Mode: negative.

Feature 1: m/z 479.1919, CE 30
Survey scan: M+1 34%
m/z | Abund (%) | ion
221.0819 | 100.0 | C12H13O4-
177.0915 | 11.9 | C11H13O2-
106.9912 | 10.5 | 
149.0972 | 10.4 | C10H13O-
256.0388 | 10.2 | 
214.0332 | 9.6 | 
259.8160 | 9.2 | 
137.8825 | 9.1 | 
365.2415 | 9.1 | 
-> Tentative composition C24H31O10-. (p = 0.86). It comes off at 0.8 min.

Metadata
Source: Caenorhabditis elegans
Acquired on: Thermo Orbitrap ID-X Tribrid
Preparation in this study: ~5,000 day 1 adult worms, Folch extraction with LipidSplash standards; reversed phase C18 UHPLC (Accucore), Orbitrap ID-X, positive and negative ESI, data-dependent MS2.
Method: negative mode lipidomics, C18
Genotype: osm-8(dr170) mutant
Medium: NGM plates with OP50, 51 mM NaCl
Time: day 1 adult
Material: whole worms (day 1 adults)
Project: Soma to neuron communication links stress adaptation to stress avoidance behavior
